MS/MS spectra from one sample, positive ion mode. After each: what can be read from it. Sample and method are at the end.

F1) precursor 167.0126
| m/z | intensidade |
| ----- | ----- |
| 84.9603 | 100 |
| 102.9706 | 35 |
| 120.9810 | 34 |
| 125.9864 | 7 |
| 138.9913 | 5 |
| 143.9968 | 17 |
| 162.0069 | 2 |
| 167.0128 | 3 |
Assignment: Likely inorganic or metal-containing ion. Observed at 377 s.

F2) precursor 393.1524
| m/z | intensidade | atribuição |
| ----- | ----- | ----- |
| 107.0857 | 6 | C8H11+ |
| 117.8757 | 5 |  |
| 135.0805 | 5 | C9H11O+ |
| 136.9501 | 5 |  |
| 143.0856 | 6 | C11H11+ |
| 201.0910 | 7 | C13H13O2+ (C7H12O6 lost) |
| 255.1382 | 6 | C17H19O2+ (C3H6O6 lost) |
| 269.1171 | 7 | C17H17O3+ (C3H8O5 lost) |
| 283.1336 | 10 | C18H19O3+ (C2H6O5 lost) |
| 311.1317 | 6 |  |
| 311.1649 | 5 |  |
| 315.1241 | 7 | C18H19O5+ (C2H6O3 lost) |
| 329.1387 | 17 | C19H21O5+ (CH2O2 + H2O lost) |
| 329.1730 | 6 |  |
| 331.1539 | 6 | C19H23O5+ (CH2O3 lost) |
| 347.1502 | 9 | C19H23O6+ (CH2O2 lost) |
| 349.1279 | 7 | C18H21O7+ (C2H4O lost) |
| 357.1324 | 9 | C20H21O6+ (2 H2O lost) |
| 361.1283 | 9 | C19H21O7+ (CH4O lost) |
| 375.1446 | 18 | C20H23O7+ (H2O lost) |
| 375.1863 | 7 |  |
| 393.1533 | 100 | precursor |
Assignment: Best ion formula, uncertain: C20H25O8+. May be an in-source fragment. Observed at 322 s.

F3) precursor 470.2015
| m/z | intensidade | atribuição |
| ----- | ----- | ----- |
| 269.1172 | 20 |  |
| 283.1330 | 23 |  |
| 285.1486 | 18 | C18H21O3+ (C4H11NO7 lost) |
| 299.1291 | 18 |  |
| 301.1077 | 25 |  |
| 301.1440 | 20 | C18H21O4+ (C4H11NO6 lost) |
| 311.1273 | 20 | C19H19O4+ (C3H13NO6 lost) |
| 325.1445 | 24 | C20H21O4+ (C2H11NO6 lost) |
| 329.1389 | 29 | C19H21O5+ (C3H11NO5 lost) |
| 343.1544 | 35 | C20H23O5+ (C2H9NO5 lost) |
| 345.1328 | 19 | C19H21O6+ (C3H11NO4 lost) |
| 353.1375 | 21 | C21H21O5+ (CH11NO5 lost) |
| 357.1337 | 29 | C20H21O6+ (C2H11NO4 lost) |
| 361.1277 | 20 | C19H21O7+ (C3H11NO3 lost) |
| 361.1655 | 21 | C20H25O6+ (C2H7NO4 lost) |
| 371.1485 | 46 | C21H23O6+ (CH9NO4 lost) |
| 375.1059 | 25 |  |
| 375.1442 | 27 | C20H23O7+ (C2H9NO3 lost) |
| 389.1215 | 22 |  |
| 389.1635 | 56 |  |
| 399.1429 | 35 | C22H23O7+ (H9NO3 lost) |
| 403.1396 | 21 | C21H23O8+ (CH9NO2 lost) |
| 407.1774 | 29 | C17H29NO10+• |
| 417.1544 | 85 | C22H25O8+ (2 H2O + NH3 lost) |
| 421.1511 | 23 | C21H25O9+ (CH7NO lost) |
| 435.1178 | 22 |  |
| 435.1721 | 100 |  |
| 453.1826 | 30 |  |
Assignment: Ion formula C22H32NO10+; adduct and structure open. Observed at 301 s.

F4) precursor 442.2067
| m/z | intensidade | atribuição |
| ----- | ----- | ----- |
| 269.1176 | 22 |  |
| 273.1117 | 23 |  |
| 287.1277 | 21 |  |
| 297.1486 | 22 | C19H21O3+ (C2H11NO6 lost) |
| 301.1122 | 24 |  |
| 301.1434 | 24 | C18H21O4+ (C3H11NO5 lost) |
| 315.1226 | 41 | C18H19O5+ (C3H13NO4 lost) |
| 315.1592 | 21 | C19H23O4+ (C2H9NO5 lost) |
| 319.1178 | 25 |  |
| 325.1436 | 25 | C20H21O4+ (CH11NO5 lost) |
| 329.1019 | 35 | C18H17O6+ (C3H15NO3 lost) |
| 329.1390 | 28 | C19H21O5+ (C2H11NO4 lost) |
| 333.1332 | 28 | C18H21O6+ (C3H11NO3 lost) |
| 343.1169 | 41 | C19H19O6+ (C2H13NO3 lost) |
| 343.1546 | 50 | C20H23O5+ (CH9NO4 lost) |
| 347.1129 | 32 | C18H19O7+ (C3H13NO2 lost) |
| 361.1279 | 67 | C19H21O7+ (C2H11NO2 lost) |
| 361.1655 | 49 | C20H25O6+ (CH7NO3 lost) |
| 371.1492 | 26 | C21H23O6+ (H9NO3 lost) |
| 375.1071 | 26 |  |
| 379.1385 | 51 | C19H23O8+ (C2H9NO lost) |
| 389.1212 | 62 |  |
| 389.1608 | 56 | C21H25O7+ (2 H2O + NH3 lost) |
| 393.1135 | 33 |  |
| 407.1259 | 100 |  |
| 407.1728 | 60 |  |
| 425.1364 | 61 |  |
| 425.1877 | 22 |  |
Assignment: Likely formula C21H28O9 ([M+NH4]+, ion C21H32NO9+). Observed at 294 s.

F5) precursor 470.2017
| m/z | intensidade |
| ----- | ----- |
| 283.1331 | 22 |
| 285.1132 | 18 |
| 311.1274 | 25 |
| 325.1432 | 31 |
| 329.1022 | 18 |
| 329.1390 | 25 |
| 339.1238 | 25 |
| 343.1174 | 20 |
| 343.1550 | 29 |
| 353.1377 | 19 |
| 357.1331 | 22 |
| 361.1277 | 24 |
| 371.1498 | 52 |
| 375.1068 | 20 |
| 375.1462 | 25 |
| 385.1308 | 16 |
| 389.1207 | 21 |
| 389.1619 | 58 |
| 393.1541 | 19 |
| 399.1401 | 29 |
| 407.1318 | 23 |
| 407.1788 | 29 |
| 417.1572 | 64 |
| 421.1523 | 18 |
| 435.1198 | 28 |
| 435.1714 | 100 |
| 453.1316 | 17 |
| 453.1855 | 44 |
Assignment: Ion formula C22H32NO10+; adduct and structure open. Observed at 296 s.

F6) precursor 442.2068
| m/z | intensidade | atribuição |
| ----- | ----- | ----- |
| 257.1175 | 29 |  |
| 273.1124 | 26 |  |
| 283.1334 | 30 | C18H19O3+ (C3H13NO6 lost) |
| 297.1487 | 25 | C19H21O3+ (C2H11NO6 lost) |
| 301.1072 | 31 |  |
| 315.1226 | 38 | C18H19O5+ (C3H13NO4 lost) |
| 315.1597 | 41 | C19H23O4+ (C2H9NO5 lost) |
| 319.1175 | 26 |  |
| 325.1437 | 31 | C20H21O4+ (CH11NO5 lost) |
| 329.1015 | 34 | C18H17O6+ (C3H15NO3 lost) |
| 329.1384 | 32 | C19H21O5+ (C2H11NO4 lost) |
| 333.1333 | 36 | C18H21O6+ (C3H11NO3 lost) |
| 343.1171 | 36 | C19H19O6+ (C2H13NO3 lost) |
| 343.1545 | 64 | C20H23O5+ (CH9NO4 lost) |
| 347.1122 | 33 | C18H19O7+ (C3H13NO2 lost) |
| 361.1277 | 79 | C19H21O7+ (C2H11NO2 lost) |
| 361.1657 | 51 | C20H25O6+ (CH7NO3 lost) |
| 371.1495 | 44 | C21H23O6+ (H9NO3 lost) |
| 375.1072 | 27 |  |
| 379.1357 | 57 |  |
| 379.1847 | 25 |  |
| 389.1136 | 60 |  |
| 389.1652 | 89 |  |
| 393.1127 | 33 |  |
| 407.1244 | 100 |  |
| 407.1717 | 79 | C21H27O8+ (H2O + NH3 lost) |
| 425.1340 | 56 |  |
| 425.1849 | 35 |  |
Assignment: Ion formula C21H32NO9+; adduct and structure open. Observed at 300 s.

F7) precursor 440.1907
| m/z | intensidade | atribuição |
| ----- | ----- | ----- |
| 281.1187 | 15 | C18H17O3+ (C3H13NO6 lost) |
| 287.1292 | 13 | C17H19O4+ (C4H11NO5 lost) |
| 295.1329 | 20 | C19H19O3+ (C2H11NO6 lost) |
| 297.1495 | 16 | C19H21O3+ (C2H9NO6 lost) |
| 299.1282 | 16 | C18H19O4+ (C3H11NO5 lost) |
| 303.1231 | 13 | C17H19O5+ (C4H11NO4 lost) |
| 309.1127 | 15 | C19H17O4+ (C2H13NO5 lost) |
| 313.1441 | 24 | C19H21O4+ (C2H9NO5 lost) |
| 315.1587 | 14 | C19H23O4+ (C2H7NO5 lost) |
| 317.1386 | 21 | C18H21O5+ (C3H9NO4 lost) |
| 323.1282 | 16 | C20H19O4+ (CH11NO5 lost) |
| 327.1227 | 15 | C19H19O5+ (C2H11NO4 lost) |
| 331.1173 | 13 | C18H19O6+ (C3H11NO3 lost) |
| 331.1545 | 15 | C19H23O5+ (C2H7NO4 lost) |
| 341.1388 | 44 | C20H21O5+ (CH9NO4 lost) |
| 345.1342 | 21 | C19H21O6+ (C2H9NO3 lost) |
| 359.1114 | 19 |  |
| 359.1494 | 74 | C20H23O6+ (CH7NO3 lost) |
| 369.1314 | 25 |  |
| 373.1305 | 14 |  |
| 377.1214 | 13 |  |
| 377.1614 | 47 | C20H25O7+ (CH5NO2 lost) |
| 387.1049 | 15 |  |
| 387.1448 | 65 | C21H23O7+ (2 H2O + NH3 lost) |
| 405.1158 | 24 |  |
| 405.1578 | 100 |  |
| 423.1222 | 29 |  |
| 423.1734 | 70 |  |
Assignment: Likely formula C21H26O9 ([M+NH4]+, ion C21H30NO9+). Observed at 301 s.

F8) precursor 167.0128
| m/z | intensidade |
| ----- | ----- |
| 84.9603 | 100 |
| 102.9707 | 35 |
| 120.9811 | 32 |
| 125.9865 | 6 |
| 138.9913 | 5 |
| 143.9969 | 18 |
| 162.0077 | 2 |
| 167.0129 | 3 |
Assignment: Likely inorganic or metal-containing ion. Observed at 398 s.

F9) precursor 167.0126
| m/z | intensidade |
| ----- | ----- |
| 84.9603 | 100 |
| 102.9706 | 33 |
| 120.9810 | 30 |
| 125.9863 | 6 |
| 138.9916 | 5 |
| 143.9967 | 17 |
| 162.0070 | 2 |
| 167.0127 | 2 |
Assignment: Likely inorganic or metal-containing ion. Observed at 371 s.

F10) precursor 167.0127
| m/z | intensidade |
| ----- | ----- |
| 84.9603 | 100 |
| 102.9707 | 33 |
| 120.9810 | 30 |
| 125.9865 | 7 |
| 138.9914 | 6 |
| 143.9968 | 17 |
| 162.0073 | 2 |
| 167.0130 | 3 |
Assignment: Likely inorganic or metal-containing ion. Observed at 382 s.

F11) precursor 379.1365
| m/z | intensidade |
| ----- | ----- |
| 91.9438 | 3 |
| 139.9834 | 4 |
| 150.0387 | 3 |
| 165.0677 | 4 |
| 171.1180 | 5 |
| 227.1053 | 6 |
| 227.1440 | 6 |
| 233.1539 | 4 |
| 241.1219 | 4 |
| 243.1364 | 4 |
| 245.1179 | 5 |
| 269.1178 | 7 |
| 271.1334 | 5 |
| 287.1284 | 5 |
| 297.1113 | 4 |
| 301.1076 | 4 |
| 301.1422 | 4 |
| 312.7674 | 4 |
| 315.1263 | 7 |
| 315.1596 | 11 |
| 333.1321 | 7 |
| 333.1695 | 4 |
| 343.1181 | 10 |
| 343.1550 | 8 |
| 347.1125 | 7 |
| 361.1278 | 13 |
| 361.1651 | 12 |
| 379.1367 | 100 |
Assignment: Losses from the precursor: H2O to 361.1278, CH2O2 to 333.1321. Observed at 325 s.

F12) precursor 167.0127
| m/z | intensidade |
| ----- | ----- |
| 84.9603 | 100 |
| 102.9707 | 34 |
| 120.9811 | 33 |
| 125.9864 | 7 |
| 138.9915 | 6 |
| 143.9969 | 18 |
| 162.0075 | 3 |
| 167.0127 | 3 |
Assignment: Likely inorganic or metal-containing ion. Observed at 354 s.

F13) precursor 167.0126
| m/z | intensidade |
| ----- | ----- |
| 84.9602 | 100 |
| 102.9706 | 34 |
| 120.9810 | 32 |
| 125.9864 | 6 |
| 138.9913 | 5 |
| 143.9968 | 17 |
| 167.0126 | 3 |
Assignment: Likely inorganic or metal-containing ion. Observed at 360 s.

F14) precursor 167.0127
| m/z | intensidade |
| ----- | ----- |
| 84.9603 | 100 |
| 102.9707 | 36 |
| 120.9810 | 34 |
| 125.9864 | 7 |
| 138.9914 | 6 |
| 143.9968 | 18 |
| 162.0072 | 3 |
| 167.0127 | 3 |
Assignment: Likely inorganic or metal-containing ion. Observed at 393 s.

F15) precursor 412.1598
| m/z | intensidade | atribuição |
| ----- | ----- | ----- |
| 243.1391 | 19 | C16H19O2+ (C3H7NO7 lost) |
| 271.0967 | 20 | C16H15O4+ (C3H11NO5 lost) |
| 271.1319 | 26 |  |
| 285.1127 | 23 | C17H17O4+ (C2H9NO5 lost) |
| 285.1487 | 29 | C18H21O3+ (CH5NO6 lost) |
| 287.1284 | 19 | C17H19O4+ (C2H7NO5 lost) |
| 295.1329 | 19 |  |
| 303.1230 | 25 | C17H19O5+ (C2H7NO4 lost) |
| 303.1593 | 18 | C18H23O4+ (CH3NO5 lost) |
| 313.1070 | 27 | C18H17O5+ (CH9NO4 lost) |
| 313.1435 | 46 |  |
| 317.1022 | 24 | C17H17O6+ (C2H9NO3 lost) |
| 317.1391 | 26 | C18H21O5+ (CH5NO4 lost) |
| 331.1175 | 51 | C18H19O6+ (CH7NO3 lost) |
| 331.1546 | 60 |  |
| 335.1151 | 22 |  |
| 335.1451 | 22 |  |
| 341.1385 | 36 |  |
| 349.1284 | 72 | C18H21O7+ (CH5NO2 lost) |
| 349.1652 | 34 |  |
| 359.1113 | 33 |  |
| 359.1492 | 88 |  |
| 377.1222 | 93 | C19H21O8+ (H2O + NH3 lost) |
| 377.1608 | 100 |  |
| 394.1525 | 19 |  |
| 395.1328 | 74 | C19H23O9+ (NH3 lost) |
| 395.1714 | 62 |  |
| 412.1621 | 30 | precursor |
Assignment: Likely formula C19H22O9 ([M+NH4]+, ion C19H26NO9+). Observed at 298 s.

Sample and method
Source given for the study: environmental samples
MS platform: Q Exactive
Sample metadata: setting: surface seawater, pier; material: seawater dissolved organic matter; method: acidic mobile phase
Project: 2D-DOM I
Repository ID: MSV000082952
